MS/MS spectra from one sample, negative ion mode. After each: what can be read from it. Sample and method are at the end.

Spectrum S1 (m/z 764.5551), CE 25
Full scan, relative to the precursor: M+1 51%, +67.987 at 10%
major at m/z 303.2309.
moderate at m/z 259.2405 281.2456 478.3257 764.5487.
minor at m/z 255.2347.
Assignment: Tentative composition C44H79NO7P-. tR 11.7 min.

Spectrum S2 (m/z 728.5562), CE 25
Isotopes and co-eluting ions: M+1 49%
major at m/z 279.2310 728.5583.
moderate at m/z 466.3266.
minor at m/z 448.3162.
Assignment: Tentatively the lipid PE O-36:2 (C41H80NO7P, [M-H]-). tR 11.5 min.

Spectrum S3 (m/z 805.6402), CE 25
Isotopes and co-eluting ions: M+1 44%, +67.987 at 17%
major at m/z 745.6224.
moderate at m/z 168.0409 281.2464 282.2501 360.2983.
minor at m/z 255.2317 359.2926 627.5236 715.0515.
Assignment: Ion formula C44H90N2O8P-; adduct and structure open. tR 11.7 min.

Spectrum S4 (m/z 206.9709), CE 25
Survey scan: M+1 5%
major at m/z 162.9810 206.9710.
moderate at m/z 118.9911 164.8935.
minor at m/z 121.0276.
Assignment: Likely inorganic or metal-containing ion. This scan alone may not settle the call. tR 11.8 min.

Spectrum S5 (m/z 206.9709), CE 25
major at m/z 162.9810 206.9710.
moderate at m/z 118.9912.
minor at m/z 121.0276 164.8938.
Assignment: Likely inorganic or metal-containing ion. This scan alone may not settle the call. tR 11.4 min.

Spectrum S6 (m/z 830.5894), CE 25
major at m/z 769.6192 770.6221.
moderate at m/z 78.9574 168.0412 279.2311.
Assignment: Tentative composition C45H85NO10P-. This scan alone may not settle the call. The spectrum may be mixed. tR 11.4 min.

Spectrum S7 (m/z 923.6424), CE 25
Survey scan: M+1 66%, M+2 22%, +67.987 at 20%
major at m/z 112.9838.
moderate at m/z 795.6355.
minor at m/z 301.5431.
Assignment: Tentative composition C49H93N2NaO10P-. Another ion of the same compound would help confirm this. tR 11.4 min.

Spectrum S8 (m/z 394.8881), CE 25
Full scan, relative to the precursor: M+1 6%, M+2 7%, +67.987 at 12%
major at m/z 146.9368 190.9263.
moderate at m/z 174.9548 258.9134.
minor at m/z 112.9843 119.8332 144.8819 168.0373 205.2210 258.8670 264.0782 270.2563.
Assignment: Likely inorganic or metal-containing ion. tR 11.5 min.

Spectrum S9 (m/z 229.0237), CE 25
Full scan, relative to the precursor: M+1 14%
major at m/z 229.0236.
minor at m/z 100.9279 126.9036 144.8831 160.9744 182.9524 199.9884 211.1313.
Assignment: Likely inorganic or metal-containing ion. tR 11.8 min.

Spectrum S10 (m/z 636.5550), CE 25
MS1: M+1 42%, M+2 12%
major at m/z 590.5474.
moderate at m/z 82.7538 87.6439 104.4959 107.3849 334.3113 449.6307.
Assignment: Ion formula C39H74NO5-; adduct and structure open. This scan alone may not settle the call. tR 11.5 min.

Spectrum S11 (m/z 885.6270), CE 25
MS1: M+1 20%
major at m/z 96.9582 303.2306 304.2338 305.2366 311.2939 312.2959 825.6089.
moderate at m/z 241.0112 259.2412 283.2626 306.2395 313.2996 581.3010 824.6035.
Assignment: Tentative composition C46H91N2NaO10P-. Another ion of the same compound would help confirm this. tR 11.4 min.

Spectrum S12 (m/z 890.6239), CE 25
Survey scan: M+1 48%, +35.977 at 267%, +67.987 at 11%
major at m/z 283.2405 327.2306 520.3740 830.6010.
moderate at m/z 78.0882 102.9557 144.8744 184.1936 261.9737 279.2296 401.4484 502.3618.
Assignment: Tentatively the lipid PC O-42:7 (C50H88NO7P, [M+HCOO]-). tR 11.5 min.

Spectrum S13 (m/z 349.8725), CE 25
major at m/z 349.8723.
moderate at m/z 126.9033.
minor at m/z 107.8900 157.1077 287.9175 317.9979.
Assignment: Likely inorganic or metal-containing ion. tR 11.6 min.

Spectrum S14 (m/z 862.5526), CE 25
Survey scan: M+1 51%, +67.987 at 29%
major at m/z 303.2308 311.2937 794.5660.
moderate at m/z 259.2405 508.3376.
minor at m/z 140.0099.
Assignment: Likely the lipid PE 40:4 (C45H82NO8P, [M-H+HCOONa]-). Another ion of the same compound would help confirm this. tR 11.6 min.

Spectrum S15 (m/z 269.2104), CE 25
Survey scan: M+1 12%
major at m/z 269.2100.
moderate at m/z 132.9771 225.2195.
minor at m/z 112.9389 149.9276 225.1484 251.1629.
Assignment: Tentative composition C16H29O3-. This scan alone may not settle the call. tR 11.5 min.

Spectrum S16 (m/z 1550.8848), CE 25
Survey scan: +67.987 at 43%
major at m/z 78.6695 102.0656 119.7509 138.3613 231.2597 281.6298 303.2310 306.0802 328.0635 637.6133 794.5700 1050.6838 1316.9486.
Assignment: Tentative composition C74H133N3NaO29-. Another ion of the same compound would help confirm this. tR 11.8 min.

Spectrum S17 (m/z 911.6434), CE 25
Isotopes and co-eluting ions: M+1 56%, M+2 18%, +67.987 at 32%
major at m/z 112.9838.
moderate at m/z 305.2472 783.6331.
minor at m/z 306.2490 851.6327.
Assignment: Tentative composition C48H93N2NaO10P-. Another ion of the same compound would help confirm this. tR 11.8 min.

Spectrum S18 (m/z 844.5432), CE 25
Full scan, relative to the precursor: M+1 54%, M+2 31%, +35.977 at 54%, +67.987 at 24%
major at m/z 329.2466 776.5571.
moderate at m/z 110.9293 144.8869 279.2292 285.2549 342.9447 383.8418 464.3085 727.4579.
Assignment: Tentatively the lipid PE O-42:9 (C47H78NO7P, [M+HCOO]-). tR 11.6 min.

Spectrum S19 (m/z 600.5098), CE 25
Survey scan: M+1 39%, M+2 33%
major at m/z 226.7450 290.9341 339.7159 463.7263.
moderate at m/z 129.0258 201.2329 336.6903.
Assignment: Likely inorganic or metal-containing ion. tR 11.6 min.

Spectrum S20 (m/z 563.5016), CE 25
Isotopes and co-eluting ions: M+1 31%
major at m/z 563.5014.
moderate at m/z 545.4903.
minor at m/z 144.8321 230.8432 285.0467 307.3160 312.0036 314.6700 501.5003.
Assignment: Ion formula C36H67O4-; adduct and structure open. tR 11.5 min.

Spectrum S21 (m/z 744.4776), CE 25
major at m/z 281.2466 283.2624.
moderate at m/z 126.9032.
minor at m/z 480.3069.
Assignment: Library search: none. Candidate ion formulas, none certain: C39H71NO10P-, score 0.91. The first would be C39H72NO10P as [M-H]-. The spectrum may be mixed. tR 11.7 min.

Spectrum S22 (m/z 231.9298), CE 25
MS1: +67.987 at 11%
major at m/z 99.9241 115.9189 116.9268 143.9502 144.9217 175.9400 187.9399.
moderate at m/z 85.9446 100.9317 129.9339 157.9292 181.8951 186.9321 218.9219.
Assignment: Likely inorganic or metal-containing ion. tR 11.7 min.

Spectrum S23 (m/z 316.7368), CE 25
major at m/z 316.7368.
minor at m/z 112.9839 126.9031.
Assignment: Likely inorganic or metal-containing ion. This scan alone may not settle the call. tR 11.7 min.

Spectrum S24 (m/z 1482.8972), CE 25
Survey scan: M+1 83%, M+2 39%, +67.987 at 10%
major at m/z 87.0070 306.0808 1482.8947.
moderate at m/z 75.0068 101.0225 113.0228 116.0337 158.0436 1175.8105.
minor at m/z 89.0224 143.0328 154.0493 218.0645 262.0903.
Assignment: Tentatively CCCCCCCCCCCCCC=CC(O)C(COC1OC(CO)C(OC2OC(CO)C(OC3OC(CO)C(O)C(O)C3NC(C)=O)C(OC3(C(=O)O)CC(O)C(NC(=O)CO)C(C(O)C(O)CO)O3)C2O)C(O)C1O)NC(=O)CCCCCCCCCCCCCCCCCCCCCCC or a related isomer (C73H133N3O27, [M-H]-). tR 11.8 min.
Ranked candidates for C73H133N3O27 [M-H]-: CCCCCCCCCCCCCC=CC(O)C(COC1OC(CO)C(OC2OC(CO)C(OC3OC(CO)C(O)C(O)C3NC(C)=O)C(OC3(C(=O)O)CC(O)C(NC(=O)CO)C(C(O)C(O)CO)O3)C2O)C(O)C1O)NC(=O)CCCCCCCCCCCCCCCCCCCCCCC (0.18) | not listed (0.82)

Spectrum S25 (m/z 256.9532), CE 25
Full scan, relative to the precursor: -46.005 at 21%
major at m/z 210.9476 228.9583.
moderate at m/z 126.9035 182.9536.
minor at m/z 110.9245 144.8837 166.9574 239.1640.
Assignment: Likely inorganic or metal-containing ion. tR 11.5 min.

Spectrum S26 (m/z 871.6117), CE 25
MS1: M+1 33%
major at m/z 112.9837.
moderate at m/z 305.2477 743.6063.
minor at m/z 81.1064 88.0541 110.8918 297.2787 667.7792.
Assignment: Ion formula C45H89N2NaO10P-; adduct and structure open. Another ion of the same compound would help confirm this. Much of the strong signal is not assigned to this ion. tR 11.4 min.

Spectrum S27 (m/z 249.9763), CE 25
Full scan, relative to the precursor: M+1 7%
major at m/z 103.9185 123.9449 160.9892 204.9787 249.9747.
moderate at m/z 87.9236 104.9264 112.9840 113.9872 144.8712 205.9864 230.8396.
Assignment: Likely inorganic or metal-containing ion. tR 11.6 min.

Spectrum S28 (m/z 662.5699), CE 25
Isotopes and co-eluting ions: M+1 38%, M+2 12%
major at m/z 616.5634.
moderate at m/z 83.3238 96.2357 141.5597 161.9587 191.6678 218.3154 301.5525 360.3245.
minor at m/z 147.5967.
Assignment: Tentative composition C41H76NO5-. Likely class: Sphingolipids. tR 11.8 min.

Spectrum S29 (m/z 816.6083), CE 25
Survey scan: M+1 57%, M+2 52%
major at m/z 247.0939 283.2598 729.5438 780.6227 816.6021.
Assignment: Tentative composition C45H87NO9P-. tR 11.7 min.

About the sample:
MS platform: Thermo Q Exactive Plus Orbitrap
Run type: pooled QC
Method: negative mode, reversed phase C18
Run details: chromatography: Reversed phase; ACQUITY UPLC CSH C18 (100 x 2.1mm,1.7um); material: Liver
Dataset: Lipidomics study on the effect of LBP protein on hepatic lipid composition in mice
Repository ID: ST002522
